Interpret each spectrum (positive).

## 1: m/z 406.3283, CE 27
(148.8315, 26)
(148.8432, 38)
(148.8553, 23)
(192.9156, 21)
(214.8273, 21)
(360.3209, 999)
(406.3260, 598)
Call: Ion formula C23H45NNaO3+; adduct and structure open. A better scan would help confirm this. tR 585 s.
Fragment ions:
  360.3209 = C22H43NNaO+ loss of CH2O2
  406.3260 = C23H45NNaO3+ (precursor)
Chance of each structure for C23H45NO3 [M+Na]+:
  21% Serinolamide A, CCCCCCCCCCCCCC=CCCC(=O)N(C)C(CO)COC
  3% 11-(dodecanoylamino)undecanoic acid, CCCCCCCCCCCC(=O)NCCCCCCCCCCC(=O)O
  76% other

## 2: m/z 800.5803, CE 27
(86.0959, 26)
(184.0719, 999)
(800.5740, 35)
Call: A weak lead: PC 36:3;O, C44H82NO9P, [M+H]+. tR 585 s.
Fragment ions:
  184.0719 = C5H15NO4P+
  800.5740 = C44H83NO9P+ (precursor)

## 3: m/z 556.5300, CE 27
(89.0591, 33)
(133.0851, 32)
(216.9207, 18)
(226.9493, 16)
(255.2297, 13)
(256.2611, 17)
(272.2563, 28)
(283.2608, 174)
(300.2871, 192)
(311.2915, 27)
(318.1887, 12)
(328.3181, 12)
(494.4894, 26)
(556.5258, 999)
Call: Ion formula probably C34H70NO4+. Likely class: Fatty Acyls. tR 585 s.
Fragment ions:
  255.2297 = C16H31O2+
  256.2611 = C16H34NO+
  272.2563 = C16H34NO2+
  283.2608 = C18H35O2+
  300.2871 = C18H38NO2+
  311.2915 = C20H39O2+
  328.3181 = C20H42NO2+
  494.4894 = C32H64NO2+ loss of C2H6O2
  556.5258 = C34H70NO4+ (precursor)

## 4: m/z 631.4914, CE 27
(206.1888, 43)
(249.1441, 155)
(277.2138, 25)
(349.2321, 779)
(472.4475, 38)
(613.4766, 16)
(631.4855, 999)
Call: Ion formula probably C39H67O6+. Another ion of the same compound would help confirm this. tR 585 s.
Fragment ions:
  349.2321 = C21H33O4+
  631.4855 = C39H67O6+ (precursor)

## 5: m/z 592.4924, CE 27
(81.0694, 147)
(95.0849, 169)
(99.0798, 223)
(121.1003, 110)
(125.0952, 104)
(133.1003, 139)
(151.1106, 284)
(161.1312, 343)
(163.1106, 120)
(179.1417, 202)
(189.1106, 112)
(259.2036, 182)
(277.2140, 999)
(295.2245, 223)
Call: Ion formula probably C36H66NO5+. tR 585 s.
Fragment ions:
  81.0694 = C6H9+
  95.0849 = C7H11+
  99.0798 = C6H11O+
  121.1003 = C9H13+
  125.0952 = C8H13O+
  133.1003 = C10H13+
  151.1106 = C10H15O+
  161.1312 = C12H17+
  163.1106 = C11H15O+
  179.1417 = C12H19O+
  189.1106 = C9H17O4+
  259.2036 = C18H27O+
  277.2140 = C18H29O2+
  295.2245 = C18H31O3+

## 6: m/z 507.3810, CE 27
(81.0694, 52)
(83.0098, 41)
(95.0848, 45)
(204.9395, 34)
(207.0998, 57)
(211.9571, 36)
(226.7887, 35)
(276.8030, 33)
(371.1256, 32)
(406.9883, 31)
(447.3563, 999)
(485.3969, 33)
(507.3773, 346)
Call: Ion C32H52NaO3+, likely [M+Na]+ of C32H52O3; structure open. Likely class: Prenol lipids. tR 586 s.
Fragment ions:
  81.0694 = C6H9+
  83.0098 = C2H4NaO2+
  95.0848 = C7H11+
  207.0998 = C12H15O3+
  447.3563 = C30H48NaO+ loss of C2H4O2
  507.3773 = C32H52NaO3+ (precursor)

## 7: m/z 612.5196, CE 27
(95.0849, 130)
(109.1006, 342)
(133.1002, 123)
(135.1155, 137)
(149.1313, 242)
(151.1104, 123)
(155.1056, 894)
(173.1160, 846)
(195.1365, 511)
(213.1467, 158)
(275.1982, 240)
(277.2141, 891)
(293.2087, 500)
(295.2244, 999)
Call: Ion C36H70NO6+, likely [M+NH4]+ of C36H66O6; structure open. tR 586 s.
Fragment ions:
  95.0849 = C7H11+
  109.1006 = C8H13+
  133.1002 = C10H13+
  135.1155 = C10H15+
  149.1313 = C11H17+
  151.1104 = C10H15O+
  155.1056 = C9H15O2+
  173.1160 = C9H17O3+
  195.1365 = C12H19O2+
  213.1467 = C12H21O3+
  275.1982 = C18H27O2+
  277.2141 = C18H29O2+
  293.2087 = C18H29O3+
  295.2244 = C18H31O3+

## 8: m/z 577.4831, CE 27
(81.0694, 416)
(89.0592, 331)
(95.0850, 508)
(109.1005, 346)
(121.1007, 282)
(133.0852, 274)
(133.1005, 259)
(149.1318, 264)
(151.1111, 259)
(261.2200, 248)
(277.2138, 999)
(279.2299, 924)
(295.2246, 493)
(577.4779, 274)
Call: Ion formula probably C36H65O5+. tR 588 s.
Fragment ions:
  81.0694 = C6H9+
  95.0850 = C7H11+
  109.1005 = C8H13+
  121.1007 = C9H13+
  133.1005 = C10H13+
  149.1318 = C11H17+
  151.1111 = C10H15O+
  261.2200 = C18H29O+
  277.2138 = C18H29O2+
  279.2299 = C18H31O2+
  295.2246 = C18H31O3+
  577.4779 = C36H65O5+ (precursor)

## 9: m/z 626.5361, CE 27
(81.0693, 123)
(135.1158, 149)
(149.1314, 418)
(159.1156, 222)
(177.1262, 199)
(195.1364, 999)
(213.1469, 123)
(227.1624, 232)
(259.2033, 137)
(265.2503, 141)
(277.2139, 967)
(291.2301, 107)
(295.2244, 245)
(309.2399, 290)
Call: Ion C37H72NO6+, likely [M+NH4]+ of C37H68O6; structure open. tR 588 s.
Fragment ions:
  81.0693 = C6H9+
  135.1158 = C10H15+
  149.1314 = C11H17+
  159.1156 = C12H15+
  177.1262 = C12H17O+
  195.1364 = C12H19O2+
  213.1469 = C12H21O3+
  227.1624 = C13H23O3+
  259.2033 = C18H27O+
  265.2503 = C18H33O+
  277.2139 = C18H29O2+
  291.2301 = C19H31O2+
  295.2244 = C18H31O3+
  309.2399 = C19H33O3+

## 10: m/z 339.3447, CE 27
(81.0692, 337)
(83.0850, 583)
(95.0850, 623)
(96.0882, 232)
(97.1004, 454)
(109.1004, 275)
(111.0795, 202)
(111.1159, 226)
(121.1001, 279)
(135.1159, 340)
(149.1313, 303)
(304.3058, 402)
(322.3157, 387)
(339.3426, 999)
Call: A weak lead: FA 22:1 amide, C22H43NO, [M+H]+. What was isolated is the M+1 isotope of that ion. tR 588 s.

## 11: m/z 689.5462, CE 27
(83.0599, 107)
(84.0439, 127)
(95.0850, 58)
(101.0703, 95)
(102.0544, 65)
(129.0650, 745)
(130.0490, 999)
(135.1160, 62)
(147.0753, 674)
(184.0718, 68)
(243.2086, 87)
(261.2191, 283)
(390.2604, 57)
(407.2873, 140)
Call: Ion C41H73N2O6+, likely [M+H]+ of C41H72N2O6; structure open. Likely class: Carboxylic acids and derivatives. tR 589 s.
Fragment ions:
  83.0599 = C4H7N2+
  84.0439 = C4H6NO+
  95.0850 = C7H11+
  101.0703 = C4H9N2O+
  102.0544 = C4H8NO2+
  129.0650 = C5H9N2O2+
  130.0490 = C5H8NO3+
  135.1160 = C10H15+
  147.0753 = C5H11N2O3+
  243.2086 = C18H27+
  261.2191 = C18H29O+
  390.2604 = C23H36NO4+
  407.2873 = C23H39N2O4+
Chance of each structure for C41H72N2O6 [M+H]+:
  7% CCCCCCCCC=CCCCCCCCC(=O)OC(C)CCCC=CCC=CCCCCCCCC(=O)NC(CCC(N)=O)C(=O)O (in silico)
  5% CCCCCC=CCC=CC(CCCCCCC(=O)NC(CCC(N)=O)C(=O)O)OC(=O)CCCCCCCC=CCCCCCCCC (in silico)
  88% other

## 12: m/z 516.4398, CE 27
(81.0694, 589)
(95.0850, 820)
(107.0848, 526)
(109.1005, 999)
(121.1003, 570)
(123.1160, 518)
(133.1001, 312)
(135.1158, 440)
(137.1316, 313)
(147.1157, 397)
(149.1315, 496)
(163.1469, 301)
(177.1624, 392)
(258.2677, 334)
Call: Fragments with one fitting formula: 163.1469 C12H19+, 149.1315 C11H17+, 147.1157 C11H15+, 137.1316 C10H17+, 135.1158 C10H15+, 133.1001 C10H13+, 123.1160 C9H15+, 121.1003 C9H13+, 109.1005 C8H13+, 107.0848 C8H11+, 95.0850 C7H11+, 81.0694 C6H9+. Candidate ion formulas, none certain: C33H58NO3+ (87% of fragment height). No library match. tR 591 s.

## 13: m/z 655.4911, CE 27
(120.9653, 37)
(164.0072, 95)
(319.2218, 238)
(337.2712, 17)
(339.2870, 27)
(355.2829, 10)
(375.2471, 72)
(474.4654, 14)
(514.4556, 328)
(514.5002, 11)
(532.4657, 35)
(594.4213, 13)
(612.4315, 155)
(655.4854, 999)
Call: Ion formula probably C39H68NaO6+. tR 591 s.
Fragment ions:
  319.2218 = C18H32NaO3+
  375.2471 = C21H36NaO4+
  655.4854 = C39H68NaO6+ (precursor)

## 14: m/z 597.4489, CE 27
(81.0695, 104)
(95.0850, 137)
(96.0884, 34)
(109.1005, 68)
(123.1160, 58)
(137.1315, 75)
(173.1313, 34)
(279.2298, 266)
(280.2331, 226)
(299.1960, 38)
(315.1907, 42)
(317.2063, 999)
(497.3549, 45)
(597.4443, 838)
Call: Fragments with one fitting formula: 137.1315 C10H17+, 123.1160 C9H15+, 109.1005 C8H13+, 95.0850 C7H11+, 81.0695 C6H9+. Candidate ion formulas, none certain: C36H62NaO5+ (94% of fragment height). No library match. tR 591 s.

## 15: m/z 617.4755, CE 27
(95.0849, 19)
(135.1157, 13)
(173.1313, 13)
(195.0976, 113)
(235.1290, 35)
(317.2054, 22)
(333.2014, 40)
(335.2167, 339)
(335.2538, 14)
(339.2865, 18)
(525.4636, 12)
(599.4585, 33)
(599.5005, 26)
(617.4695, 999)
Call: Ion C36H66NaO6+, likely [M+Na]+ of C36H66O6; structure open. A better scan would help confirm this. tR 592 s.
Fragment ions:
  95.0849 = C7H11+
  195.0976 = C9H16NaO3+
  235.1290 = C12H20NaO3+
  317.2054 = C18H30NaO3+
  599.4585 = C36H64NaO5+ loss of H2O
  617.4695 = C36H66NaO6+ (precursor)

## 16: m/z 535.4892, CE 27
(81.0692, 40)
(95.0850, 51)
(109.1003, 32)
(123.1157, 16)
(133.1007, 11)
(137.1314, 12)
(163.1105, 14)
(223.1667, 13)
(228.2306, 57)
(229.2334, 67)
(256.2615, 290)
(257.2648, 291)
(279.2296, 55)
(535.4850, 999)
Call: Fragments with one fitting formula: 109.1003 C8H13+, 95.0850 C7H11+, 81.0692 C6H9+. No formula scored well. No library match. tR 592 s.

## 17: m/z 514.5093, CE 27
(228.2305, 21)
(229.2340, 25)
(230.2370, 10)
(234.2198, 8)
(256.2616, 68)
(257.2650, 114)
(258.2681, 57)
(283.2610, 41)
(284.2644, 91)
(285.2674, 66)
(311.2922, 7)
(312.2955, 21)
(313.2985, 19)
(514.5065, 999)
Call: Ion formula probably C32H66NO3+. What was isolated is the M+2 isotope of that ion. tR 592 s.

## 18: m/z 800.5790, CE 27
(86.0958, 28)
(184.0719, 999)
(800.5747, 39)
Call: A weak lead: PC 36:3;O, C44H82NO9P, [M+H]+. tR 594 s.
Fragment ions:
  184.0719 = C5H15NO4P+
  800.5747 = C44H83NO9P+ (precursor)

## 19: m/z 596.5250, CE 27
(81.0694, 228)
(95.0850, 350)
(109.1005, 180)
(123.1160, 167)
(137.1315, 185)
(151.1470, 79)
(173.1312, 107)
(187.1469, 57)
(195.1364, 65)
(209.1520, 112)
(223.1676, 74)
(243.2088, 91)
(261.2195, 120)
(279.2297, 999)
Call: Ion C36H70NO5+, likely [M+NH4]+ of C36H66O5; structure open. tR 595 s.
Fragment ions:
  81.0694 = C6H9+
  95.0850 = C7H11+
  109.1005 = C8H13+
  123.1160 = C9H15+
  137.1315 = C10H17+
  151.1470 = C11H19+
  173.1312 = C13H17+
  187.1469 = C14H19+
  195.1364 = C12H19O2+
  209.1520 = C13H21O2+
  223.1676 = C14H23O2+
  243.2088 = C18H27+
  261.2195 = C18H29O+
  279.2297 = C18H31O2+
Chance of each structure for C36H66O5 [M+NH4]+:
  8% CCCCCC=CCC(CCCCCCCCC(=O)O)OC(CC=CCCCCC)CCCCCCCCC(=O)O
  6% CCCCCCC(O)CC=CCCCCCCCC(=O)OC(CC=CCCCCCCCC(=O)O)CCCCCC
  3% 13-[(Z)-13-hydroxyoctadec-9-enoyl]oxyoctadec-9-enoic acid, CCCCCC(O)CCC=CCCCCCCCC(=O)OC(CCC=CCCCCCCCC(=O)O)CCCCC
  83% other

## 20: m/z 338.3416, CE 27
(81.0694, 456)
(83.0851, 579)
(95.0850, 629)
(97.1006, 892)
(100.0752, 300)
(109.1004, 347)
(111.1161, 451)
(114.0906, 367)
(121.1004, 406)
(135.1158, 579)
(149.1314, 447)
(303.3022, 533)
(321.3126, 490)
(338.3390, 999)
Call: Ion C22H44NO+, likely [M+H]+ of C22H43NO; structure open. Likely class: Fatty Acyls. tR 595 s.
Fragment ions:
  81.0694 = C6H9+
  83.0851 = C6H11+
  95.0850 = C7H11+
  97.1006 = C7H13+
  100.0752 = C5H10NO+
  109.1004 = C8H13+
  111.1161 = C8H15+
  114.0906 = C6H12NO+
  121.1004 = C9H13+
  135.1158 = C10H15+
  149.1314 = C11H17+
  303.3022 = C22H39+ loss of H2O + NH3
  321.3126 = C22H41O+ loss of NH3
  338.3390 = C22H44NO+ (precursor)

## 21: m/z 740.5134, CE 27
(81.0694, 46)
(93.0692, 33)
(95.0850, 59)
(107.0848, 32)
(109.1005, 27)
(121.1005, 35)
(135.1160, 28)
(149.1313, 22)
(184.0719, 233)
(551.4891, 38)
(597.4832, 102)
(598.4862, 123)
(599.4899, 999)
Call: Ion formula probably C41H73NO8P+. What was isolated is the M+2 isotope of that ion. tR 596 s.

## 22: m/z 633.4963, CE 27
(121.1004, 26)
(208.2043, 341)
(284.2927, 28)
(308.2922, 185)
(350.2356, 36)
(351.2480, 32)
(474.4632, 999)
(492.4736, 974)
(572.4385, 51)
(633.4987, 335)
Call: Probably PE-Cer 32:1;O2, C34H69N2O6P, as [M+H]+. tR 596 s.
Fragment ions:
  208.2043 = C14H26N+
  308.2922 = C20H38NO+
  474.4632 = C32H60NO+
  492.4736 = C32H62NO2+
  572.4385 = C32H63NO5P+ loss of C2H7NO
  633.4987 = C34H70N2O6P+ (precursor)

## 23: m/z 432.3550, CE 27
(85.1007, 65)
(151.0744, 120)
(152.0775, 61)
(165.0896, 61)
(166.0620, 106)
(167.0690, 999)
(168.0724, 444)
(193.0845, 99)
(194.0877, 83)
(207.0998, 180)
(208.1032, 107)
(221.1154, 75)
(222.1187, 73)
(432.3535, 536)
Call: Ion C28H47O3+, likely [M+H]+ of C28H46O3; structure open. What was isolated is the M+1 isotope of that ion. tR 596 s.

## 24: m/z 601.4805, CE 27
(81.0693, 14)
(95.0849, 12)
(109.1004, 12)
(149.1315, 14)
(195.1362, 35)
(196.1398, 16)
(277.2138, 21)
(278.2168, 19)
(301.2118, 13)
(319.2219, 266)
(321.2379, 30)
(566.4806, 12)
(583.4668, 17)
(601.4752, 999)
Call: Ion C36H66NaO5+, likely [M+Na]+ of C36H66O5; structure open. Another ion of the same compound would help confirm this. tR 597 s.
Fragment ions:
  81.0693 = C6H9+
  95.0849 = C7H11+
  109.1004 = C8H13+
  149.1315 = C11H17+
  195.1362 = C12H19O2+
  319.2219 = C18H32NaO3+
  583.4668 = C36H64NaO4+ loss of H2O
  601.4752 = C36H66NaO5+ (precursor)

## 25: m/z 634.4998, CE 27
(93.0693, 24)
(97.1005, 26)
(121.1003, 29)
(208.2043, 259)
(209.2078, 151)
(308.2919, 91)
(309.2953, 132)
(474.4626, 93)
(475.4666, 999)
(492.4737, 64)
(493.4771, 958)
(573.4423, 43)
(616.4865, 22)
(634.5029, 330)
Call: Ion formula C34H70N2O6P+; adduct and structure open. What was isolated is the M+1 isotope of that ion. tR 597 s.

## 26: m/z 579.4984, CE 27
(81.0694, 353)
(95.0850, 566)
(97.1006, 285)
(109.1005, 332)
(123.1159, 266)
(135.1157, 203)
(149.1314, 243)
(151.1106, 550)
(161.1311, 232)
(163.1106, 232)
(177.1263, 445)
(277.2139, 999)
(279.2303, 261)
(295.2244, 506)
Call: Ion formula probably C36H67O5+. Another ion of the same compound would help confirm this. tR 598 s.
Fragment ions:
  81.0694 = C6H9+
  95.0850 = C7H11+
  97.1006 = C7H13+
  109.1005 = C8H13+
  123.1159 = C9H15+
  135.1157 = C10H15+
  149.1314 = C11H17+
  151.1106 = C10H15O+
  161.1311 = C12H17+
  163.1106 = C11H15O+
  177.1263 = C12H17O+
  277.2139 = C18H29O2+
  279.2303 = C18H31O2+
  295.2244 = C18H31O3+

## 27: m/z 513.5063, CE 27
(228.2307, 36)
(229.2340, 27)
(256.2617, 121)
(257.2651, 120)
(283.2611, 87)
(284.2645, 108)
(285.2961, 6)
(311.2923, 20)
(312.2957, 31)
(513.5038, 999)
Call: Ion formula C32H66NO3+; adduct and structure open. What was isolated is the M+1 isotope of that ion. tR 600 s.

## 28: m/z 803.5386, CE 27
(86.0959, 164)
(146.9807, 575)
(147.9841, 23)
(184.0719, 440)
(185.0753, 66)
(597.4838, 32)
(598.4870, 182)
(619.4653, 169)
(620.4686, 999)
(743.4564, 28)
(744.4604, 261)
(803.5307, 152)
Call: Lipid PC 36:5 (C44H78NO8P, [M+Na]+); chains and positions are not fixed. What was isolated is the M+1 isotope of that ion. tR 600 s.

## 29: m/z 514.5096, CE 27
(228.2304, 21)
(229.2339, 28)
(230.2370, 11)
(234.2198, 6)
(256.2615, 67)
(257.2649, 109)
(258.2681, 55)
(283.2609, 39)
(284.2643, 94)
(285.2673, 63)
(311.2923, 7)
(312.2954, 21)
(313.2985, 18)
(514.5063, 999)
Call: Ion formula probably C32H66NO3+. What was isolated is the M+2 isotope of that ion. tR 600 s.

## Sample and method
Sample origin: Helicoverpa armigera
MS platform: Thermo Fusion Tribrid Orbitrap
Time: late response (48 h)
Medium: artificial diet
Treatment: artificial diet (control)
Method: positive mode
Material: whole larvae
Sample: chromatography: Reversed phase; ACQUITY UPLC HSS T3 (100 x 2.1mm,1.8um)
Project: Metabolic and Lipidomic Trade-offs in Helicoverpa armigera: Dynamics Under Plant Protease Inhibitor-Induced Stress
